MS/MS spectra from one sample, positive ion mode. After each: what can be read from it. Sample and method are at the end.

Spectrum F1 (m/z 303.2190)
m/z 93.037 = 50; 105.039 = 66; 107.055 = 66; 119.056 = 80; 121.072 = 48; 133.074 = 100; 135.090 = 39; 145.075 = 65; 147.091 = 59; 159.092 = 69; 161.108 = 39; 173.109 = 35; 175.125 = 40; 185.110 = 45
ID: By mass alone: 161.108 C10H13N2+, 145.075 C9H9N2+. No formula scored well. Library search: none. Retention time: 3.4 min.

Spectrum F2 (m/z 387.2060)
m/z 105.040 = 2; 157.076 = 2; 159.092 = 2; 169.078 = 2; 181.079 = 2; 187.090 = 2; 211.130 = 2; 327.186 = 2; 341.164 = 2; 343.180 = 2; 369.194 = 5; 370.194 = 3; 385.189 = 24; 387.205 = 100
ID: Losses from the precursor: H2O to 369.194. By mass alone: 157.076 C10H9N2+. No formula scored well. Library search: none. Retention time: 3.0 min.

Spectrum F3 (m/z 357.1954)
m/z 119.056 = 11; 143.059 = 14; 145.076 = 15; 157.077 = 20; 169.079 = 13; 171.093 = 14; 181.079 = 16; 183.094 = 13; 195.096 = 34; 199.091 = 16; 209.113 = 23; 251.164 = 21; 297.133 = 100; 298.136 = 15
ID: By mass alone: 145.076 C9H9N2+. No formula scored well. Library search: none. Retention time: 3.3 min.

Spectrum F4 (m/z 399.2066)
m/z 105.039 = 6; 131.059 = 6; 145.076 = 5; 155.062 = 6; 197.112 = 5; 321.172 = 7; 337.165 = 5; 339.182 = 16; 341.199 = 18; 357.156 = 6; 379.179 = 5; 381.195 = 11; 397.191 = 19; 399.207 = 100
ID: Losses from the precursor: H2O to 381.195. By mass alone: 145.076 C9H9N2+. No formula scored well. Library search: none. Retention time: 3.4 min.

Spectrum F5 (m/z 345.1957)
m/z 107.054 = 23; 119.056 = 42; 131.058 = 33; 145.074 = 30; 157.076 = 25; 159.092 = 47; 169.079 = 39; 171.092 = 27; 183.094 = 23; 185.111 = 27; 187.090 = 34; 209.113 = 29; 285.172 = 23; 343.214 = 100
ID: By mass alone: 171.092 C11H11N2+, 157.076 C10H9N2+. No formula scored well. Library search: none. Retention time: 3.2 min.

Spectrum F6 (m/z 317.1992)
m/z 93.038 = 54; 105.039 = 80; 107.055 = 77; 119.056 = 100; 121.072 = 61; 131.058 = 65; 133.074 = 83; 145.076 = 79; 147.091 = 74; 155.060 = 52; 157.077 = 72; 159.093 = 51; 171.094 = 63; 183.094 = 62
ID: By mass alone: 145.076 C9H9N2+. No formula scored well. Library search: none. Retention time: 3.0 min.

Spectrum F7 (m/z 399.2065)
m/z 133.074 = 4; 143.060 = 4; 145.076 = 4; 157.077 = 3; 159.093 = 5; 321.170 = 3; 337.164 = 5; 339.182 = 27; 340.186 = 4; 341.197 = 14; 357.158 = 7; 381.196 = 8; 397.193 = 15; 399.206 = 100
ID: Losses from the precursor: H2O to 381.196, C3H6 to 357.158. By mass alone: 145.076 C9H9N2+, 143.060 C9H7N2+. No formula scored well. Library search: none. Retention time: 3.4 min.

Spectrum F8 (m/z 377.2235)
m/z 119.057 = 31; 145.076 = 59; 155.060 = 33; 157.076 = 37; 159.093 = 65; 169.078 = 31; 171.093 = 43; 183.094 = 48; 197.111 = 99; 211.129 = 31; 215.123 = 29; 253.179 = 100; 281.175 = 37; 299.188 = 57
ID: By mass alone: 157.076 C10H9N2+, 145.076 C9H9N2+. No formula scored well. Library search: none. Retention time: 2.9 min.

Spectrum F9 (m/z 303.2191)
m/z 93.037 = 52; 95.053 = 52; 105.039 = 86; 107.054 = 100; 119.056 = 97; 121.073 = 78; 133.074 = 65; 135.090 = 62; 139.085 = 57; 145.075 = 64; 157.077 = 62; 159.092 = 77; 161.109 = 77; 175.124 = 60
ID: By mass alone: 145.075 C9H9N2+. No formula scored well. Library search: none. Retention time: 3.1 min.

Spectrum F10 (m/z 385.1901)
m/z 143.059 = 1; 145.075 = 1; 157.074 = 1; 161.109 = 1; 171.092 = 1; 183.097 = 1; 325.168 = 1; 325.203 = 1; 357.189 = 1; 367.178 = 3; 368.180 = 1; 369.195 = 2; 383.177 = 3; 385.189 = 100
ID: Losses from the precursor: H2O to 367.178, C2H4O2 to 325.168. By mass alone: 171.092 C11H11N2+. No formula scored well. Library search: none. Retention time: 3.4 min.

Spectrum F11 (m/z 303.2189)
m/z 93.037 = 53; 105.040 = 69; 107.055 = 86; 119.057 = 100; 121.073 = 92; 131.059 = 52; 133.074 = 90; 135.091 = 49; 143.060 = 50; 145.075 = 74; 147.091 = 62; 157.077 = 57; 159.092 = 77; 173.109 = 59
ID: By mass alone: 145.075 C9H9N2+, 143.060 C9H7N2+. No formula scored well. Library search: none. Retention time: 3.3 min.

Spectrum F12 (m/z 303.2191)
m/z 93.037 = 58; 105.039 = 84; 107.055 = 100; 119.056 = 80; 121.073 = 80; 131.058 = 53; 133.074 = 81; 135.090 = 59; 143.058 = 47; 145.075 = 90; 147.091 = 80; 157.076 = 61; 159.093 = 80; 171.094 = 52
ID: By mass alone: 157.076 C10H9N2+, 145.075 C9H9N2+. No formula scored well. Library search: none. Retention time: 3.2 min.

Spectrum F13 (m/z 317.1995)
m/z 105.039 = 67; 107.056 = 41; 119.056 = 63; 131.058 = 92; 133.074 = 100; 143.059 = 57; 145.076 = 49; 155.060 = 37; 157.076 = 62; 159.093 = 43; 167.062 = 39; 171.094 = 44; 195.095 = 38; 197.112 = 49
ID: By mass alone: 157.076 C10H9N2+, 145.076 C9H9N2+. No formula scored well. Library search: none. Retention time: 2.9 min.

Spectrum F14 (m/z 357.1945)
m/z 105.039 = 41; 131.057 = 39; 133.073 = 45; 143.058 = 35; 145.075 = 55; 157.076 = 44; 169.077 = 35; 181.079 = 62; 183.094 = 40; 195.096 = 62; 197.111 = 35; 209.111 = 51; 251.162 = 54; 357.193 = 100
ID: By mass alone: 157.076 C10H9N2+. No formula scored well. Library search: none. Retention time: 3.1 min.

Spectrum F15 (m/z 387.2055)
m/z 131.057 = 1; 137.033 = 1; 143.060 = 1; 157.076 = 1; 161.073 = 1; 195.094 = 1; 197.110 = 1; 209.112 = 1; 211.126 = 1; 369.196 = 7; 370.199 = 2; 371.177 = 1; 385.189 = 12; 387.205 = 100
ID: By mass alone: 157.076 C10H9N2+, 143.060 C9H7N2+. No formula scored well. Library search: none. Retention time: 3.0 min.

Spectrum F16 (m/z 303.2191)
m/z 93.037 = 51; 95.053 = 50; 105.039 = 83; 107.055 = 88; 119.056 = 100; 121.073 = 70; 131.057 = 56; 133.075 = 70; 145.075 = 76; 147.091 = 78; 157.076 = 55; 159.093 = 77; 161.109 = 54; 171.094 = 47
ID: By mass alone: 157.076 C10H9N2+. No formula scored well. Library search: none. Retention time: 3.4 min.

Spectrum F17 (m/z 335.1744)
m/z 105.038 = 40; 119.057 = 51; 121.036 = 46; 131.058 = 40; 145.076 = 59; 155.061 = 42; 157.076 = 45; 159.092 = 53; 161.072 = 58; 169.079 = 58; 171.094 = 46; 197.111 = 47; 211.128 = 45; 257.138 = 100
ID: By mass alone: 157.076 C10H9N2+, 145.076 C9H9N2+. No formula scored well. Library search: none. Retention time: 3.3 min.

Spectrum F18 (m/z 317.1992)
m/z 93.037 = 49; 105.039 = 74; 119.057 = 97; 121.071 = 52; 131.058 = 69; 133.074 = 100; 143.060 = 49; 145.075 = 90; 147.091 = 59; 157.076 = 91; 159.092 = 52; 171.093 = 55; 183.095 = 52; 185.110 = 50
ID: By mass alone: 157.076 C10H9N2+, 143.060 C9H7N2+. No formula scored well. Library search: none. Retention time: 3.1 min.

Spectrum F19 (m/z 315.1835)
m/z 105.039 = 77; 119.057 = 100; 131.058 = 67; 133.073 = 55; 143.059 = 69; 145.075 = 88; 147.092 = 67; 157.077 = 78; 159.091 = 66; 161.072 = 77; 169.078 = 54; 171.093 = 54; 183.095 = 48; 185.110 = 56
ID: No formula scored well. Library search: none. Retention time: 3.2 min.

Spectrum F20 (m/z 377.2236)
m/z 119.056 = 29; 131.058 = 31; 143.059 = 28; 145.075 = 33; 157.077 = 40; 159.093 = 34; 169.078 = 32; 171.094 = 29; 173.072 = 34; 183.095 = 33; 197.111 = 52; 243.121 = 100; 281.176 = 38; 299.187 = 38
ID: No formula scored well. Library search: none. Retention time: 3.1 min.

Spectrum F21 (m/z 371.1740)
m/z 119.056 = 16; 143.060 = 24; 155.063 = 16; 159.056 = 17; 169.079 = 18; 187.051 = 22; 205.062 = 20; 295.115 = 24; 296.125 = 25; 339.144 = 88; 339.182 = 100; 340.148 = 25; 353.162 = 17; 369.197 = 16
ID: Losses from the precursor: H2O to 353.162. By mass alone: 143.060 C9H7N2+. No formula scored well. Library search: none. Retention time: 3.0 min.

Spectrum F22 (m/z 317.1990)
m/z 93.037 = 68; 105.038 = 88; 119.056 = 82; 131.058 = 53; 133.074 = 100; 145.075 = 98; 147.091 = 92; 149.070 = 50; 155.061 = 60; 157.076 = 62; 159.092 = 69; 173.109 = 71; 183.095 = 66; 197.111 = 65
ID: By mass alone: 157.076 C10H9N2+, 155.061 C10H7N2+. No formula scored well. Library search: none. Retention time: 3.0 min.

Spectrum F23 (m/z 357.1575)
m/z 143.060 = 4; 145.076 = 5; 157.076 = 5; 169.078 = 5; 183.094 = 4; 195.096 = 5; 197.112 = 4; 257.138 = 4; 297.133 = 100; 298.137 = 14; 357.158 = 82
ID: Candidate ion formulas, none certain: C21H20F3N2+ (score 0.11, explains 50%). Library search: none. Retention time: 3.3 min.

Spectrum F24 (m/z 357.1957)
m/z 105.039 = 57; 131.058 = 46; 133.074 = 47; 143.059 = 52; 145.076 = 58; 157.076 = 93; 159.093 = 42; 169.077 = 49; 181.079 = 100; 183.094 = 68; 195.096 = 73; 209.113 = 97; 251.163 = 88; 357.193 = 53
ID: By mass alone: 157.076 C10H9N2+, 145.076 C9H9N2+. No formula scored well. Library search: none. Retention time: 3.2 min.

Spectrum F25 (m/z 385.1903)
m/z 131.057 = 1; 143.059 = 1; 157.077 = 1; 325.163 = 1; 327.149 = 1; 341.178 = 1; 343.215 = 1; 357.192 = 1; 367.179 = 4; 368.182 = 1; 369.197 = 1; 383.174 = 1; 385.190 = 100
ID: Ion formula probably C25H25N2O2+. This scan alone may not settle the call. Retention time: 3.2 min.

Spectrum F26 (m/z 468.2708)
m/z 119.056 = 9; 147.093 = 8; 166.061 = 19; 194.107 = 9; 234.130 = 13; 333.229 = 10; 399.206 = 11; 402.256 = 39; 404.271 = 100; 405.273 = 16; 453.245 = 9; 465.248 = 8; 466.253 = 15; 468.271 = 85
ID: By mass alone: 166.061 C7H8N3O2+. No formula scored well. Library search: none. Retention time: 3.0 min.

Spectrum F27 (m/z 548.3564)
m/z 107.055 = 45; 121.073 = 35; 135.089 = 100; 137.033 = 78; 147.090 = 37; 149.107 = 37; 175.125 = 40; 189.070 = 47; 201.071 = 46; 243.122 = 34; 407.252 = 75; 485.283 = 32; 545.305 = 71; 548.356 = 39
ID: By mass alone: 149.107 C9H13N2+. No formula scored well. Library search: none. Retention time: 3.3 min.

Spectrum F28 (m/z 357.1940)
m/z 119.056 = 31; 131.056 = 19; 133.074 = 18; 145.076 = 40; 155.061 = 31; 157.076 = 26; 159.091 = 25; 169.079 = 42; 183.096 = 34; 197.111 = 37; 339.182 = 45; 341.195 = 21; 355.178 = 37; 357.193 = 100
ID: Losses from the precursor: H2O to 339.182. By mass alone: 157.076 C10H9N2+, 145.076 C9H9N2+. No formula scored well. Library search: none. Retention time: 2.9 min.

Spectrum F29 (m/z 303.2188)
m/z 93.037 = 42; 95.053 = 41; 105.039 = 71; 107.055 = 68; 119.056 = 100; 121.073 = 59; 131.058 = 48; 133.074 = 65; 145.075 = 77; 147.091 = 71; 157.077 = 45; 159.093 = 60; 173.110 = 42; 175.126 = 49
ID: No formula scored well. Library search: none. Retention time: 3.4 min.

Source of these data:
Organism: Sarcophyton glaucum
Mass spectrometer: maXis
Latitude and longitude as deposited: 7.27 N, 134.53 E
Extract: dichloromethane-methanol (1:1)
Material: soft coral tissue, dried
Genotype: clade F
Method: C18 reverse phase, ESI positive, maXis
Dataset: Sarcophyton coral samples from Palau
Tags: coral
